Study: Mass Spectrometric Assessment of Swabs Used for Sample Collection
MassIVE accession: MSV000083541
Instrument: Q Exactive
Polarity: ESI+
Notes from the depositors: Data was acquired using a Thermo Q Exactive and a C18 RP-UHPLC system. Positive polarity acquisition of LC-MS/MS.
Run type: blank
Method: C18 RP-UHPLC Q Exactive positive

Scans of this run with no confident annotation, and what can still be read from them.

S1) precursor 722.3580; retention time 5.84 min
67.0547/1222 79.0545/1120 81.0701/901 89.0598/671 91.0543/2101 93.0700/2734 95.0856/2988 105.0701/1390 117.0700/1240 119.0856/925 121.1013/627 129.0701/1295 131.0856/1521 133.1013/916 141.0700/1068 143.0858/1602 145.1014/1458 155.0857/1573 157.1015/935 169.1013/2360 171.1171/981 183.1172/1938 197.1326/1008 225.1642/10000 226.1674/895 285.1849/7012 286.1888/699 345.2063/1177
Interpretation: By mass alone: 171.1171 C13H15+, 169.1013 C13H13+, 157.1015 C12H13+, 155.0857 C12H11+, 145.1014 C11H13+, 143.0858 C11H11+, 141.0700 C11H9+, 131.0856 C10H11+, 129.0701 C10H9+, 121.1013 C9H13+, 119.0856 C9H11+, 117.0700 C9H9+, 105.0701 C8H9+, 95.0856 C7H11+, 93.0700 C7H9+, 91.0543 C7H7+, 89.0598 C4H9O2+, 81.0701 C6H9+, 79.0545 C6H7+, 67.0547 C5H7+. Tentative formulas, best first: C33H56NO16+ (100% of fragment height). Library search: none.

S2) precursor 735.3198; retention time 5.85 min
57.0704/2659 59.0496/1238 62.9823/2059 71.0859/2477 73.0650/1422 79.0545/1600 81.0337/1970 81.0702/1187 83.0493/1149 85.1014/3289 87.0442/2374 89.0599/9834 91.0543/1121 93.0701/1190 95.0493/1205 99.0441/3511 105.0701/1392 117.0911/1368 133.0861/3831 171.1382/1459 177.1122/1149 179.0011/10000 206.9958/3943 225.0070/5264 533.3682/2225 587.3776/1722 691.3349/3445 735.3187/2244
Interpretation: By mass alone: 171.1382 C10H19O2+, 117.0911 C6H13O2+, 105.0701 C8H9+, 99.0441 C5H7O2+, 95.0493 C6H7O+, 93.0701 C7H9+, 91.0543 C7H7+, 89.0599 C4H9O2+, 87.0442 C4H7O2+, 85.1014 C6H13+, 83.0493 C5H7O+, 81.0702 C6H9+, 81.0337 C5H5O+, 79.0545 C6H7+, 73.0650 C4H9O+, 71.0859 C5H11+, 59.0496 C3H7O+, 57.0704 C4H9+. No formula scored well. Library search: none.

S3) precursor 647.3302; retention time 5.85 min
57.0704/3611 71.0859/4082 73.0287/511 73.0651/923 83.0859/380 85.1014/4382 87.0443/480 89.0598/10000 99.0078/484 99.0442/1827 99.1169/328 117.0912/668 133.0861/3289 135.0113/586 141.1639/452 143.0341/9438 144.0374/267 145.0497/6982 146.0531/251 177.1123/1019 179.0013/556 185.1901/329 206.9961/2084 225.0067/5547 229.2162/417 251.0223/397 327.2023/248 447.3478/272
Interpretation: Best ion formula, uncertain: C28H55O14S+. (p = 0.88).
Peaks:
- 57.0704: C4H9+
- 71.0859: C5H11+
- 73.0287: C3H5O2+
- 73.0651: C4H9O+
- 85.1014: C6H13+
- 87.0443: C4H7O2+
- 89.0598: C4H9O2+
- 99.0078: C4H3O3+
- 99.0442: C5H7O2+
- 117.0912: C6H13O2+
- 135.0113: C4H7O3S+
- 141.1639: C10H21+
- 143.0341: C6H7O4+
- 145.0497: C6H9O4+
- 179.0013: C5H7O5S+
- 206.9961: C6H7O6S+
- 225.0067: C6H9O7S+
- 229.2162: C14H29O2+

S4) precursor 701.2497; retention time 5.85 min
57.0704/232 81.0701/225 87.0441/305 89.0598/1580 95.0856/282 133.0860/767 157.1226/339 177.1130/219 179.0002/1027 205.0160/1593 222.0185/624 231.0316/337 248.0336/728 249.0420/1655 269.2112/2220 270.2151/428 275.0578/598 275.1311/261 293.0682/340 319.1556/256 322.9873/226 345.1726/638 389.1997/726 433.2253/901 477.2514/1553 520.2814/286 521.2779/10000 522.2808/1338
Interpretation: By mass alone: 89.0598 C4H9O2+. No formula scored well. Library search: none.

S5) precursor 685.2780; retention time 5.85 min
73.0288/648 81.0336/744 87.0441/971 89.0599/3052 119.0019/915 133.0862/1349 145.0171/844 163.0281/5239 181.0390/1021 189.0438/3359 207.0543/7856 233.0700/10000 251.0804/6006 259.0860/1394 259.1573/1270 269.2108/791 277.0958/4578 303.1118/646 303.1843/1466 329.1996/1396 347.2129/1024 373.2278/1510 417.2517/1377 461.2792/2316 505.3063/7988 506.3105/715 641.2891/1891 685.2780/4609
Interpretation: Neutral losses: CO2 to 641.2891. By mass alone: 89.0599 C4H9O2+, 87.0441 C4H7O2+, 81.0336 C5H5O+, 73.0288 C3H5O2+. No formula scored well. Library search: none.

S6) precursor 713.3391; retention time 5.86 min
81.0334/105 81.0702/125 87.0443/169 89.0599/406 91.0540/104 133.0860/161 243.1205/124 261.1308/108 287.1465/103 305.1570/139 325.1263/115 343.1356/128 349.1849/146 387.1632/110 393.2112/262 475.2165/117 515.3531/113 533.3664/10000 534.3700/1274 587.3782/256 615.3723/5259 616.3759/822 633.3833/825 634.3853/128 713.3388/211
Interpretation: Tentative formulas, best first: C36H57O10S2+ (91% of fragment height). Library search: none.

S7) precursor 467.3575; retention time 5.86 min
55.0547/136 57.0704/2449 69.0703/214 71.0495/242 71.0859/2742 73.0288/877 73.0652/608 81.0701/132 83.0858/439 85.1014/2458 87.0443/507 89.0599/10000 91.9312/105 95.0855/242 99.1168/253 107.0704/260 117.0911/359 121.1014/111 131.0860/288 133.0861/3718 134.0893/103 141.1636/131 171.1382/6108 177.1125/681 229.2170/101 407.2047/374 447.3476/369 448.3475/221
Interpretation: Tentatively CCCCCCCCCCOCCOCCOCCOCCOCCOCCOCCO or a related isomer (C24H50O8, [M+H]+). (p = 0.53).
Peaks:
- 57.0704: C4H9+
- 71.0859: C5H11+
- 73.0288: C3H5O2+
- 73.0652: C4H9O+
- 83.0858: C6H11+
- 85.1014: C6H13+
- 87.0443: C4H7O2+
- 89.0599: C4H9O2+
- 171.1382: C10H19O2+
Candidates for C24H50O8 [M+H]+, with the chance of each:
- CCCCCCCCCCOCCOCCOCCOCCOCCOCCOCCO: 0.53
- not listed: 0.47

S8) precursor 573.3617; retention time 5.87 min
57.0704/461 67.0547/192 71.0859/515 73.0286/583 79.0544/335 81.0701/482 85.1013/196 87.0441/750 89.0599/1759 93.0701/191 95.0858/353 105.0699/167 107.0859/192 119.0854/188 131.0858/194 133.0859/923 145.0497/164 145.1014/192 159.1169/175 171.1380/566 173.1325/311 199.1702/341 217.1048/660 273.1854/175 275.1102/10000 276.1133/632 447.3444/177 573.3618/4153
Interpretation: Best ion formula, uncertain: C25H53N2O12+. Another ion of the same compound would help confirm this.

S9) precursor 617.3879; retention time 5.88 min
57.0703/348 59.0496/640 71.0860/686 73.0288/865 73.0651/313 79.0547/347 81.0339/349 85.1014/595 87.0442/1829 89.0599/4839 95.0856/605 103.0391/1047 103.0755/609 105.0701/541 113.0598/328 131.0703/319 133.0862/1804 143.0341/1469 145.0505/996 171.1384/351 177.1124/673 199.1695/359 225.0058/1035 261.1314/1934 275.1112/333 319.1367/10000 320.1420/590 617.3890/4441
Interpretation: By mass alone: 143.0341 C6H7O4+, 105.0701 C8H9+, 103.0755 C5H11O2+, 103.0391 C4H7O3+, 95.0856 C7H11+, 89.0599 C4H9O2+, 87.0442 C4H7O2+, 85.1014 C6H13+, 73.0288 C3H5O2+, 71.0860 C5H11+, 59.0496 C3H7O+. No formula scored well. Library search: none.

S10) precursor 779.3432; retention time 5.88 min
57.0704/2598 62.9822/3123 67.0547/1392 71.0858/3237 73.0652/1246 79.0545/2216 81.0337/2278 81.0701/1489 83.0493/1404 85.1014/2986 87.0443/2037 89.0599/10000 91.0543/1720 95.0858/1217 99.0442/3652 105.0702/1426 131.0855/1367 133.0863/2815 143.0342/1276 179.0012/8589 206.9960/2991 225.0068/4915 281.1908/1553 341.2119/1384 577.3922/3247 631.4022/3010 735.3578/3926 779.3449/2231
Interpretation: By mass alone: 143.0342 C6H7O4+, 131.0855 C10H11+, 105.0702 C8H9+, 99.0442 C5H7O2+, 95.0858 C7H11+, 91.0543 C7H7+, 89.0599 C4H9O2+, 87.0443 C4H7O2+, 85.1014 C6H13+, 83.0493 C5H7O+, 81.0701 C6H9+, 81.0337 C5H5O+, 79.0545 C6H7+, 73.0652 C4H9O+, 71.0858 C5H11+, 67.0547 C5H7+, 57.0704 C4H9+. No formula scored well. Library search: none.

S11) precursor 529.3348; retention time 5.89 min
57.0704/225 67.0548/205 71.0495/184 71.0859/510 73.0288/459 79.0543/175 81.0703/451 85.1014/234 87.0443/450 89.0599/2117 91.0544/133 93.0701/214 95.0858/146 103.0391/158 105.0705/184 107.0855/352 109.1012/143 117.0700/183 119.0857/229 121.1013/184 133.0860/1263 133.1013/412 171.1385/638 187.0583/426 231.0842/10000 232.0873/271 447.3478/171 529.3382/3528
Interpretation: By mass alone: 171.1385 C10H19O2+, 89.0599 C4H9O2+, 71.0859 C5H11+. Tentative formulas, best first: C26H50NaO9+ (97% of fragment height). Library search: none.

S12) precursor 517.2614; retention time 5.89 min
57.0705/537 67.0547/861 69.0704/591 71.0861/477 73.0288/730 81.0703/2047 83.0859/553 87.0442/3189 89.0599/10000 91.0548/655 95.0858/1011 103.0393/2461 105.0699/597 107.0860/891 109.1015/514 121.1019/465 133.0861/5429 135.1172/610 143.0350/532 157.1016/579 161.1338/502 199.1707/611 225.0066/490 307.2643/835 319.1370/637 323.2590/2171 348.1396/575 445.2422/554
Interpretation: Tentative formulas, best first: C29H41O6S+ (97% of fragment height); C23H42NaO11+ (97% of fragment height). If C29H41O6S+: fragment formulas: 445.2422 C26H37O4S+, 323.2590 C20H35O3+, 319.1370 C18H23O3S+, 307.2643 C20H35O2+, 157.1016 C12H13+, 143.0350 C6H7O4+, 135.1172 C10H15+, 121.1019 C9H13+, 109.1015 C8H13+, 107.0860 C8H11+, 105.0699 C8H9+, 103.0393 C4H7O3+, 95.0858 C7H11+, 91.0548 C7H7+, 87.0442 C4H7O2+, 83.0859 C6H11+, 81.0703 C6H9+, 73.0288 C3H5O2+, 71.0861 C5H11+, 69.0704 C5H9+, 67.0547 C5H7+, 57.0705 C4H9+. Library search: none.

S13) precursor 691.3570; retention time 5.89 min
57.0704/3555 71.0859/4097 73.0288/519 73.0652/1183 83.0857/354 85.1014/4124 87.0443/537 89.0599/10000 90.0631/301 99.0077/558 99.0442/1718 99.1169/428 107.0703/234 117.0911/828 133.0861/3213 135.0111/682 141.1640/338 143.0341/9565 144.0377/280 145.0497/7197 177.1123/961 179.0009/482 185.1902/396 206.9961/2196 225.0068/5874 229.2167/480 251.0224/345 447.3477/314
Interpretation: By mass alone: 145.0497 C6H9O4+, 143.0341 C6H7O4+, 117.0911 C6H13O2+, 99.0442 C5H7O2+, 99.0077 C4H3O3+, 89.0599 C4H9O2+, 87.0443 C4H7O2+, 85.1014 C6H13+, 73.0652 C4H9O+, 73.0288 C3H5O2+, 71.0859 C5H11+, 57.0704 C4H9+. No formula scored well. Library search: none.

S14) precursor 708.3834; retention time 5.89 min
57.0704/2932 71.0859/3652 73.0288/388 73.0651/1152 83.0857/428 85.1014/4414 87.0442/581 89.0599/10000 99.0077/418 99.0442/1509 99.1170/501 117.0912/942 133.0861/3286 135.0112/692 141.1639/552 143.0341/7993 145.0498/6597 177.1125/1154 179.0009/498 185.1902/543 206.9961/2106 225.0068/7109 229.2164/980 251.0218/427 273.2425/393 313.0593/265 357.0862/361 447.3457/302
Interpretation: By mass alone: 145.0498 C6H9O4+, 143.0341 C6H7O4+, 141.1639 C10H21+, 117.0912 C6H13O2+, 99.1170 C7H15+, 99.0442 C5H7O2+, 89.0599 C4H9O2+, 87.0442 C4H7O2+, 85.1014 C6H13+, 73.0651 C4H9O+, 71.0859 C5H11+, 57.0704 C4H9+. No formula scored well. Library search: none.

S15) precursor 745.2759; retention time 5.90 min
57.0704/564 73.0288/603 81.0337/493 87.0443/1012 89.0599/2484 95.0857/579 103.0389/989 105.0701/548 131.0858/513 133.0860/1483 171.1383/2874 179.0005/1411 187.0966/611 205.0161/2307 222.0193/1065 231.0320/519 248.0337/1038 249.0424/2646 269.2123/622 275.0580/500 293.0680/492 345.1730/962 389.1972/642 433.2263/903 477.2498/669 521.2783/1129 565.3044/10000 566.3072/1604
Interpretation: By mass alone: 171.1383 C10H19O2+, 131.0858 C10H11+, 105.0701 C8H9+, 103.0389 C4H7O3+, 95.0857 C7H11+, 89.0599 C4H9O2+, 87.0443 C4H7O2+, 73.0288 C3H5O2+, 57.0704 C4H9+. No formula scored well. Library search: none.

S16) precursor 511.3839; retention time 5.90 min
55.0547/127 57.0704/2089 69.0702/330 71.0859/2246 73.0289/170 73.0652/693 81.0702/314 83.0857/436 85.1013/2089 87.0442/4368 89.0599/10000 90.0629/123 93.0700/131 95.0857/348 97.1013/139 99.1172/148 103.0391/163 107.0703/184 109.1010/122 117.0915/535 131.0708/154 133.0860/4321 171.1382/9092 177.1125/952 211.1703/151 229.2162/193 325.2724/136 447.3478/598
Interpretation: Tentatively CCCCCCCCCCOCCOCCOCCOCCOCCOCCOCCOCCO or a related isomer (C26H54O9, [M+H]+). (p = 0.50).
Peaks:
- 57.0704: C4H9+
- 71.0859: C5H11+
- 73.0652: C4H9O+
- 83.0857: C6H11+
- 85.1013: C6H13+
- 87.0442: C4H7O2+
- 89.0599: C4H9O2+
- 117.0915: C6H13O2+
- 171.1382: C10H19O2+
Candidates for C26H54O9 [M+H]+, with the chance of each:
- CCCCCCCCCCOCCOCCOCCOCCOCCOCCOCCOCCO: 0.39
- not listed: 0.61

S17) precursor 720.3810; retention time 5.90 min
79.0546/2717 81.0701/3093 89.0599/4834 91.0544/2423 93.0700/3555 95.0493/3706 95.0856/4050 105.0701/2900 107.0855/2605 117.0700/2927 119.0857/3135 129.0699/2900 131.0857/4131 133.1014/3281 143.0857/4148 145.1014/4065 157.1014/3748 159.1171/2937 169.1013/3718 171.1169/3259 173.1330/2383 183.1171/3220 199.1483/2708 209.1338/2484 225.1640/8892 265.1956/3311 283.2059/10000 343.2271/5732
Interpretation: Tentative formulas, best first: C34H58NO15+ (100% of fragment height). The first would be C34H54O15 as [M+NH4]+. If C34H58NO15+: peaks explained: 343.2271 C22H31O3+, 283.2059 C20H27O+, 265.1956 C20H25+, 225.1640 C17H21+, 209.1338 C16H17+, 199.1483 C15H19+, 183.1171 C14H15+, 173.1330 C13H17+, 171.1169 C13H15+, 169.1013 C13H13+, 159.1171 C12H15+, 157.1014 C12H13+, 145.1014 C11H13+, 143.0857 C11H11+, 131.0857 C10H11+, 129.0699 C10H9+, 119.0857 C9H11+, 117.0700 C9H9+, 107.0855 C8H11+, 105.0701 C8H9+, 95.0856 C7H11+, 95.0493 C6H7O+, 93.0700 C7H9+, 91.0544 C7H7+, 89.0599 C4H9O2+, 81.0701 C6H9+, 79.0546 C6H7+. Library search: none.

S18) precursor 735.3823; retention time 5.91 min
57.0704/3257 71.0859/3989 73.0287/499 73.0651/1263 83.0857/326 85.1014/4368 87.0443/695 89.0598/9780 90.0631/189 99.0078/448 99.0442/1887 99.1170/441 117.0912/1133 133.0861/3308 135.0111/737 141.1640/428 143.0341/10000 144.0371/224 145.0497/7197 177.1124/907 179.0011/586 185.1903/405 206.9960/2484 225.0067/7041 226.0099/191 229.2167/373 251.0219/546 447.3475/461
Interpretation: By mass alone: 145.0497 C6H9O4+, 143.0341 C6H7O4+, 117.0912 C6H13O2+, 99.0442 C5H7O2+, 89.0598 C4H9O2+, 87.0443 C4H7O2+, 85.1014 C6H13+, 73.0651 C4H9O+, 71.0859 C5H11+, 57.0704 C4H9+. No formula scored well. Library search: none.

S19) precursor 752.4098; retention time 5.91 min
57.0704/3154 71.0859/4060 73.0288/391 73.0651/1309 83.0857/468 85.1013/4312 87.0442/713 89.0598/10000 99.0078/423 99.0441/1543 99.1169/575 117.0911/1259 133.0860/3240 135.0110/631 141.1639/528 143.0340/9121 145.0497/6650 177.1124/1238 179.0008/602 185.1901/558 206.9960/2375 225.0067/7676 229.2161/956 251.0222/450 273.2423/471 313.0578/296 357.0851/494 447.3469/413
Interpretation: By mass alone: 143.0340 C6H7O4+, 141.1639 C10H21+, 117.0911 C6H13O2+, 99.1169 C7H15+, 99.0441 C5H7O2+, 89.0598 C4H9O2+, 87.0442 C4H7O2+, 85.1013 C6H13+, 73.0651 C4H9O+, 71.0859 C5H11+, 57.0704 C4H9+. No formula scored well. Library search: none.
